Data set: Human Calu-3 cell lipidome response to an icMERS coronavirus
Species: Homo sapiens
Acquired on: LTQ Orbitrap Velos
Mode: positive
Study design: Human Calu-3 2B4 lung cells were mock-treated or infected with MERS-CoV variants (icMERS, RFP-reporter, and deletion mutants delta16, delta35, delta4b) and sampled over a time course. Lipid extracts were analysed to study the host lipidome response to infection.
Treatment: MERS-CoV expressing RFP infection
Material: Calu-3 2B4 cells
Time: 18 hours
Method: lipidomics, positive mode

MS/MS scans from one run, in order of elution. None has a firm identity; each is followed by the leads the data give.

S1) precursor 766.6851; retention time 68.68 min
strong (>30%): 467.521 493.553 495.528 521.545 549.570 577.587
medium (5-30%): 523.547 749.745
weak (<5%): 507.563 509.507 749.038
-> Ion formula C47H92NO6+; adduct and structure open. This scan alone may not settle the call.

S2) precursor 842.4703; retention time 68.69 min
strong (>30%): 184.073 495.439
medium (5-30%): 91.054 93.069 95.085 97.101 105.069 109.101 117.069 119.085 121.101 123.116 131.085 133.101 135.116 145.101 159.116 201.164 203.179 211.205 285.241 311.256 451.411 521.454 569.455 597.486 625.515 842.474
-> By mass alone: 159.116 C12H15+, 145.101 C11H13+, 135.116 C10H15+, 133.101 C10H13+, 131.085 C10H11+, 123.116 C9H15+, 121.101 C9H13+, 119.085 C9H11+, 117.069 C9H9+, 109.101 C8H13+, 105.069 C8H9+, 97.101 C7H13+, 95.085 C7H11+, 93.069 C7H9+, 91.054 C7H7+.

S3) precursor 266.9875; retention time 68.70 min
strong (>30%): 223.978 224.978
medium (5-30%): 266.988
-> Likely inorganic or metal-containing ion. (p = 0.80)

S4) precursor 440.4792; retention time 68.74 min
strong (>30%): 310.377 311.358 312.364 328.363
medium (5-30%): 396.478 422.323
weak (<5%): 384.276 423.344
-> Ion formula C29H62NO+; adduct and structure open. This scan alone may not settle the call. Some main peaks are unassigned, so the spectrum may be mixed.

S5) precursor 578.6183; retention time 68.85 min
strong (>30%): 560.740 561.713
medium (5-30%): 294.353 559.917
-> Ion formula C39H80NO+; adduct and structure open. This scan alone may not settle the call.

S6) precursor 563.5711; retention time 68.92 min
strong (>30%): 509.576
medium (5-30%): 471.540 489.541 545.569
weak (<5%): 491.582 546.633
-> Best ion formula, uncertain: C38H75O2+. This scan alone may not settle the call. Some main peaks are unassigned, so the spectrum may be mixed.

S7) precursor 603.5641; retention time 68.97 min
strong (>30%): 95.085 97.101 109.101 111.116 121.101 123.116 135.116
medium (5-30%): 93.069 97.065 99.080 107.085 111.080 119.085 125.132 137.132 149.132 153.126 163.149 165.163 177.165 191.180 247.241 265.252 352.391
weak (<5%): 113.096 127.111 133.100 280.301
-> Best ion formula, uncertain: C38H76NaO3+. This ion alone may not settle the call. (p = 0.73).
Annotated peaks: m/z 265.252 C18H33O+ | m/z 247.241 C18H31+ | m/z 191.180 C14H23+ | m/z 165.163 C12H21+ | m/z 153.126 C10H17O+ | m/z 149.132 C11H17+ | m/z 137.132 C10H17+ | m/z 135.116 C10H15+ | m/z 133.100 C10H13+ | m/z 127.111 C8H15O+ | m/z 125.132 C9H17+ | m/z 123.116 C9H15+ | m/z 121.101 C9H13+ | m/z 119.085 C9H11+ | m/z 113.096 C7H13O+ | m/z 111.116 C8H15+ | m/z 111.080 C7H11O+ | m/z 109.101 C8H13+ | m/z 107.085 C8H11+ | m/z 99.080 C6H11O+ | m/z 97.101 C7H13+ | m/z 97.065 C6H9O+ | m/z 95.085 C7H11+ | m/z 93.069 C7H9+

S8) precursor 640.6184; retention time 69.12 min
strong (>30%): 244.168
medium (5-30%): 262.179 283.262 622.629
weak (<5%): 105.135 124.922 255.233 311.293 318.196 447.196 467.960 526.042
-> Best ion formula, uncertain: C40H82NO4+. This scan alone may not settle the call.

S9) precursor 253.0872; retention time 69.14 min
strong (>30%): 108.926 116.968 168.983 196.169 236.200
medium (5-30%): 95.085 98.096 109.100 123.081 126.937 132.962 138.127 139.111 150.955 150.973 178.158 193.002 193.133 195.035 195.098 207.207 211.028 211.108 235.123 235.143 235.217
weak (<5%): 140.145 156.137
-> By mass alone: 139.111 C9H15O+, 109.100 C8H13+, 95.085 C7H11+.

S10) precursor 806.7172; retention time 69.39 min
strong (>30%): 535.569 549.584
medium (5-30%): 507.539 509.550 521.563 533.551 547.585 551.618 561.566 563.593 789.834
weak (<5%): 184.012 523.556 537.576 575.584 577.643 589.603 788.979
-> Best ion formula, uncertain: C50H96NO6+.

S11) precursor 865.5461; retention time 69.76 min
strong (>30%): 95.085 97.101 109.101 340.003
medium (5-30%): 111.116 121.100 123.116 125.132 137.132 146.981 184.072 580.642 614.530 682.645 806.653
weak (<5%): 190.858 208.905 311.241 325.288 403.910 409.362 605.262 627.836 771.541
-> By mass alone: 137.132 C10H17+, 125.132 C9H17+, 123.116 C9H15+, 111.116 C8H15+, 109.101 C8H13+, 97.101 C7H13+, 95.085 C7H11+.

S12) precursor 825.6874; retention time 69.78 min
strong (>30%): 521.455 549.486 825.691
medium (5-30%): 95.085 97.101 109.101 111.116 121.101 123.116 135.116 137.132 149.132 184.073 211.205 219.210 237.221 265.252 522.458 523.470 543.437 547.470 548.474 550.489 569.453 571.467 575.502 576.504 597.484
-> Likely formula C51H94O6 ([M+Na]+, ion C51H94NaO6+). Likely class: Glycerolipids. (p = 0.89).
Annotated peaks: m/z 825.691 precursor | m/z 597.484 C37H66NaO4+ | m/z 575.502 C37H67O4+ | m/z 571.467 C35H64NaO4+ | m/z 569.453 C35H62NaO4+ | m/z 549.486 C35H65O4+ | m/z 547.470 C35H63O4+ | m/z 523.470 C33H63O4+ | m/z 521.455 C33H61O4+ | m/z 265.252 C18H33O+ | m/z 237.221 C16H29O+ | m/z 219.210 C16H27+ | m/z 211.205 C14H27O+ | m/z 184.073 C9H12O4+• | m/z 149.132 C11H17+ | m/z 137.132 C10H17+ | m/z 135.116 C10H15+ | m/z 123.116 C9H15+ | m/z 121.101 C9H13+ | m/z 111.116 C8H15+ | m/z 109.101 C8H13+ | m/z 97.101 C7H13+ | m/z 95.085 C7H11+

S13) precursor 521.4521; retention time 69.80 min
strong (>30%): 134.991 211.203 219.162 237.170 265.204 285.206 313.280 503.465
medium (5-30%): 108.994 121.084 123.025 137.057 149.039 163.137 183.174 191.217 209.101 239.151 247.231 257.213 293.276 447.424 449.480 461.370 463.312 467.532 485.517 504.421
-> Ion formula C33H61O4+; adduct and structure open. This scan alone may not settle the call.

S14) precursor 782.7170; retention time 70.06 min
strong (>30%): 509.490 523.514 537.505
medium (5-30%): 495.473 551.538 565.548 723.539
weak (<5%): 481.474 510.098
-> Ion formula C48H96NO6+; adduct and structure open. This scan alone may not settle the call.

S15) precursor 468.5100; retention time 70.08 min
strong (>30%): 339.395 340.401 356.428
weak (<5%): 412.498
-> Ion formula C31H66NO+; adduct and structure open. This scan alone may not settle the call.

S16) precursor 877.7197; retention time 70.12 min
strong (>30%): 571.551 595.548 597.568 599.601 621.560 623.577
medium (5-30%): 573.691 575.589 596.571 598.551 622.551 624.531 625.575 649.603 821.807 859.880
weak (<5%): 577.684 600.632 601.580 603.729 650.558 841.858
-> Ion formula C55H98NaO6+; adduct and structure open. This scan alone may not settle the call.

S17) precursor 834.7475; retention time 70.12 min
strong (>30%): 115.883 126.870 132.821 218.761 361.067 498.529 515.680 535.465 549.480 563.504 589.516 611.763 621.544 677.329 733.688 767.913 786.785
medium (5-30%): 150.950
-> Ion formula C52H100NO6+; adduct and structure open.

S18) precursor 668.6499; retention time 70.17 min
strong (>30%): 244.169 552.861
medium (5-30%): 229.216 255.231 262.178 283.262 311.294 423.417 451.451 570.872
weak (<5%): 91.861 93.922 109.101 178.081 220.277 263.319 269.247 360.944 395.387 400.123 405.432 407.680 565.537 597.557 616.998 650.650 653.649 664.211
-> Ion formula C42H86NO4+; adduct and structure open.

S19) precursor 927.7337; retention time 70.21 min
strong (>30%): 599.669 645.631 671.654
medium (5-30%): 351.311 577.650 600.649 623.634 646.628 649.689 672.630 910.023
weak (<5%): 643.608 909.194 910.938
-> Ion formula C59H100NaO6+; adduct and structure open. This scan alone may not settle the call. (p = 0.96).
Annotated peaks: m/z 671.654 C42H87O5+ | m/z 645.631 C47H81+
